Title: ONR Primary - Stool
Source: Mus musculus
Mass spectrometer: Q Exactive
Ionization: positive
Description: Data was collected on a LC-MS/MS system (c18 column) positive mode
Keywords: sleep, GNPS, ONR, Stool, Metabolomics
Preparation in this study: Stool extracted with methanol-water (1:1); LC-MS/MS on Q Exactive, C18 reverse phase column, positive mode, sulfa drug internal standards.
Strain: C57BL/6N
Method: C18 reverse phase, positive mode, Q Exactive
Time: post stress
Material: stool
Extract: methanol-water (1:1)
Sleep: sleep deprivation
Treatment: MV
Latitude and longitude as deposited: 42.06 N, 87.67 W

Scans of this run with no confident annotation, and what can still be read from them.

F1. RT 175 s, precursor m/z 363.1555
345.143,8 "C18H21N2O5+ (H2O lost)"
315.770,4
303.136,12
288.234,5
278.193,4
257.128,5 "C15H17N2O2+ (C3H6O4 lost)"
234.126,4
196.098,5
194.081,100 "C10H12NO3+ (C8H11NO3 lost)"
166.087,38 "C9H12NO2+ (C9H11NO4 lost)"
158.026,4
152.071,41 "C8H10NO2+"
130.086,7 "C6H12NO2+"
110.071,4
107.085,4 "C8H11+"
107.049,6 "C7H7O+"
97.065,5 "C6H9O+"
93.070,8 "C7H9+"
92.014,4
89.060,5 "C4H9O2+"
86.097,4 "C5H12N+"
84.081,29 "C5H10N+"
81.070,5 "C6H9+"
72.081,9 "C4H10N+"
70.065,15 "C4H8N+"
69.070,4
59.050,5 "C3H7O+"
Annotation: Likely formula C18H22N2O6 ([M+H]+, ion C18H23N2O6+). A better scan would help confirm this. Estimated probability 0.86.

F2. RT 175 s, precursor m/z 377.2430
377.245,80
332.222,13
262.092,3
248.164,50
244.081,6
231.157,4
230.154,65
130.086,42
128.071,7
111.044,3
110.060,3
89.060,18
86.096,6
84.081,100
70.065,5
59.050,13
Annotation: Mass differences fit CH3NO to 332.222. Tentative formulas, best first: C21H33N2O4+ (88% of fragment height). If right, neutral C21H32N2O4, [M+H]+. If C21H33N2O4+: fragments: 332.222 C20H30NO3+, 248.164 C15H22NO2+, 230.154 C15H20NO+, 130.086 C6H12NO2+, 128.071 C6H10NO2+, 86.096 C5H12N+, 84.081 C5H10N+, 70.065 C4H8N+, 59.050 C3H7O+. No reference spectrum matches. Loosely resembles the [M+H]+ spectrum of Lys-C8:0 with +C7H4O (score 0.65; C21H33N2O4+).

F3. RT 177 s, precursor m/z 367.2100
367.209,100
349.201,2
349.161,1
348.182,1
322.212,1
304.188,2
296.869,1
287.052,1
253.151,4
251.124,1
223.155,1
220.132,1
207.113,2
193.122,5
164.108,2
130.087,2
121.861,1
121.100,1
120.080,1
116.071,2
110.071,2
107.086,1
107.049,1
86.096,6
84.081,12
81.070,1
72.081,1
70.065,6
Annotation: Fragments with one fitting formula: 164.108 C10H14NO+, 130.087 C6H12NO2+, 121.100 C9H13+, 120.080 C8H10N+, 116.071 C5H10NO2+, 107.086 C8H11+, 86.096 C5H12N+, 84.081 C5H10N+, 81.070 C6H9+, 72.081 C4H10N+, 70.065 C4H8N+. No formula scored well. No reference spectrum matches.

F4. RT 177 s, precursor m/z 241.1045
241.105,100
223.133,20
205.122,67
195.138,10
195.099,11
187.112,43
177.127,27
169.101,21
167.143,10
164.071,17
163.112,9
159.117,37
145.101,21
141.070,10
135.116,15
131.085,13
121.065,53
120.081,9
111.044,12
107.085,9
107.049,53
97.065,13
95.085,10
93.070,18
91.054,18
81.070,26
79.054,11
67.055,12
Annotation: Mass differences fit CH2O2 to 195.099. Fragments with one fitting formula: 169.101 C13H13+, 141.070 C11H9+, 131.085 C10H11+, 120.081 C8H10N+, 97.065 C6H9O+, 95.085 C7H11+, 91.054 C7H7+, 81.070 C6H9+, 79.054 C6H7+, 67.055 C5H7+. No formula scored well. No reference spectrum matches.

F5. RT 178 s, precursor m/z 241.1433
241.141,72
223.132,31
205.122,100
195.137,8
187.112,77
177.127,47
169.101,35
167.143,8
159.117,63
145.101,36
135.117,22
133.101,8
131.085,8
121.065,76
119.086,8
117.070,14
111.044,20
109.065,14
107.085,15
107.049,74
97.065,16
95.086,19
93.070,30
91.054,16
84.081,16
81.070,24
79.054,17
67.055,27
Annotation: Mass differences fit H2O to 223.132, 2 H2O to 205.122, 3 H2O to 187.112, CH2O2 + H2O to 177.127. Fragments with one fitting formula: 167.143 C11H19O+, 135.117 C10H15+, 133.101 C10H13+, 121.065 C8H9O+, 119.086 C9H11+, 111.044 C6H7O2+, 109.065 C7H9O+, 107.085 C8H11+, 107.049 C7H7O+, 97.065 C6H9O+, 95.086 C7H11+, 93.070 C7H9+, 91.054 C7H7+, 84.081 C5H10N+, 81.070 C6H9+, 79.054 C6H7+, 67.055 C5H7+. No formula scored well. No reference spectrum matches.

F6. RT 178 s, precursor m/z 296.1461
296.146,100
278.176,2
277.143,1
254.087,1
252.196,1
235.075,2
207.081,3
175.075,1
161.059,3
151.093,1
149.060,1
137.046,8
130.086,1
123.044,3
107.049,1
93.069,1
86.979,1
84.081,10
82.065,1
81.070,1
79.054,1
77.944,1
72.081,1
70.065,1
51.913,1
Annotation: Ion formula probably C19H22NS+. A better scan would help confirm this.

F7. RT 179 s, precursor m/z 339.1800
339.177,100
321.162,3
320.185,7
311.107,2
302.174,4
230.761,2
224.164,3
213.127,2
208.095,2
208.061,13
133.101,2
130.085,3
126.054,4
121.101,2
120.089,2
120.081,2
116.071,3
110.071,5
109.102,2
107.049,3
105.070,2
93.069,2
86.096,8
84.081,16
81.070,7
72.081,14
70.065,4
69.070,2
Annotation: Fragments with one fitting formula: 133.101 C10H13+, 121.101 C9H13+, 120.081 C8H10N+, 116.071 C5H10NO2+, 110.071 C5H8N3+, 109.102 C8H13+, 107.049 C7H7O+, 105.070 C8H9+, 93.069 C7H9+, 86.096 C5H12N+, 84.081 C5H10N+, 81.070 C6H9+, 72.081 C4H10N+, 70.065 C4H8N+, 69.070 C5H9+. No formula scored well. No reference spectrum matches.

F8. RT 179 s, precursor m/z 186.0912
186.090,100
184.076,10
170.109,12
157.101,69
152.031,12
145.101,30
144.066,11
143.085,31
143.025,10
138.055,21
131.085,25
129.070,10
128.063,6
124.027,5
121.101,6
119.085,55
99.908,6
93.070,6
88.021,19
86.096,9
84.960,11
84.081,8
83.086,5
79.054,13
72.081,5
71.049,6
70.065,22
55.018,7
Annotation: Ion formula probably C12H12NO+. A better scan would help confirm this.
